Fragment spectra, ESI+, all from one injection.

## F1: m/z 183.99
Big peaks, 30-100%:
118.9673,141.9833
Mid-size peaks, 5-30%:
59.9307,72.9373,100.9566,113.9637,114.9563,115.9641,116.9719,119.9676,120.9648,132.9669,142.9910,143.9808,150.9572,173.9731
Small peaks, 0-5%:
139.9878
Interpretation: Reads as inorganic or metal-containing ion. It comes off at 675 s.

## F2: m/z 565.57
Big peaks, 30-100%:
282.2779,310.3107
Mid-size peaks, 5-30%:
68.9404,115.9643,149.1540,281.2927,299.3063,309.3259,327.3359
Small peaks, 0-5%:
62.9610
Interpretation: Formula: undetermined. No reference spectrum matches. It comes off at 683 s.

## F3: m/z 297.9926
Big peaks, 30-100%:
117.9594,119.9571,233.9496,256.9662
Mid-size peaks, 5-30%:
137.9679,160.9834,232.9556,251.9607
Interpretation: Reads as inorganic or metal-containing ion. It comes off at 695 s.

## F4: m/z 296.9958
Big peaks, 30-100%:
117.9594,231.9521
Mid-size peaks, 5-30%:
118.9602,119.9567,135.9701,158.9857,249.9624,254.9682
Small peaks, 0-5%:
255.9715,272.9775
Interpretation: Reads as inorganic or metal-containing ion. It comes off at 696 s.

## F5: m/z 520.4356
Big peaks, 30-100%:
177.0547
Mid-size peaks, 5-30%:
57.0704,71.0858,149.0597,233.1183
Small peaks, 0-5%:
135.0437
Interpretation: Formula: undetermined. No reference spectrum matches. It comes off at 699 s.

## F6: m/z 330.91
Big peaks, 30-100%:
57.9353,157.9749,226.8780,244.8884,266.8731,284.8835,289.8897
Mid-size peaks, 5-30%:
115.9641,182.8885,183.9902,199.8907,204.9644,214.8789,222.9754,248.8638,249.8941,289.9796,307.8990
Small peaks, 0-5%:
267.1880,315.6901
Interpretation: Reads as inorganic or metal-containing ion. It comes off at 701 s.

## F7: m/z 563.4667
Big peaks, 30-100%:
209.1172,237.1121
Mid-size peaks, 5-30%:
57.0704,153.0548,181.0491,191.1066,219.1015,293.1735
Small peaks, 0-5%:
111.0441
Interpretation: Formula: undetermined. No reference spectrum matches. It comes off at 718 s.

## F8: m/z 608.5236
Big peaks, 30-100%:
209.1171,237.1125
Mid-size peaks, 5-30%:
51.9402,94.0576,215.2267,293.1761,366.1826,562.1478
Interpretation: Formula: undetermined. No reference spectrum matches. It comes off at 720 s.

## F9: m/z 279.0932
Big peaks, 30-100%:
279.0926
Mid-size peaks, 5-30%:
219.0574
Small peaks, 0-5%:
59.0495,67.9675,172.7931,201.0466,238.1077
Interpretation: Formula: undetermined. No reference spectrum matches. It comes off at 720 s.

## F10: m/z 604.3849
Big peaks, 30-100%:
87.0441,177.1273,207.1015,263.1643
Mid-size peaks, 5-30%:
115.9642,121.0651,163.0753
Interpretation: Formula: undetermined. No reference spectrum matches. It comes off at 731 s.

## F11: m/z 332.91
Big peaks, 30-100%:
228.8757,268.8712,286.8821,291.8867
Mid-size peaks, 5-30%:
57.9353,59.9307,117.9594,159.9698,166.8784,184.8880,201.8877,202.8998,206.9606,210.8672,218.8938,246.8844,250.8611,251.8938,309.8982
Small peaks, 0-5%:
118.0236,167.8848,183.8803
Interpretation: Reads as inorganic or metal-containing ion. It comes off at 735 s.

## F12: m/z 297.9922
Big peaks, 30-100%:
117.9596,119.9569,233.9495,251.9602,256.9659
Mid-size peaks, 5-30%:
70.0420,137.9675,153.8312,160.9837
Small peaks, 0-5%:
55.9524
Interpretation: Reads as inorganic or metal-containing ion. It comes off at 737 s.

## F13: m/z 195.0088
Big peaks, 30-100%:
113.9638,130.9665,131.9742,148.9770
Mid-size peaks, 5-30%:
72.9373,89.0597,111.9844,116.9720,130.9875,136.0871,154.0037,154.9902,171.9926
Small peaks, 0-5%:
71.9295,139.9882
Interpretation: Reads as inorganic or metal-containing ion. It comes off at 738 s.

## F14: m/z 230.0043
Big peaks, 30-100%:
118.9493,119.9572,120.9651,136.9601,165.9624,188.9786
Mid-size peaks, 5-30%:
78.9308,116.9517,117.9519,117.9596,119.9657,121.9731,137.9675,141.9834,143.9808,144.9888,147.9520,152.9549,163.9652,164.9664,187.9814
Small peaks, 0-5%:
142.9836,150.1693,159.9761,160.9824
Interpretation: Reads as inorganic or metal-containing ion. It comes off at 741 s.

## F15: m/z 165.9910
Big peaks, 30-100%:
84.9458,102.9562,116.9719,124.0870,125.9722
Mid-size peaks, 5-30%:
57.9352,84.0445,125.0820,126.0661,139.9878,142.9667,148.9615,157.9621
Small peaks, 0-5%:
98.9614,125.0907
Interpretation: Reads as inorganic or metal-containing ion. It comes off at 742 s.

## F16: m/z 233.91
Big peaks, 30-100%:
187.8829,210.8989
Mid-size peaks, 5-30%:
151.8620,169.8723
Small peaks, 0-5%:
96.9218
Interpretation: Reads as inorganic or metal-containing ion. It comes off at 744 s.

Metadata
Instrument: Q Exactive
Method: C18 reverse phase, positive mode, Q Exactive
Run type: blank
Title: ONR Primary - plasma
Keywords: sleep, GNPS, plasma, metabolomics
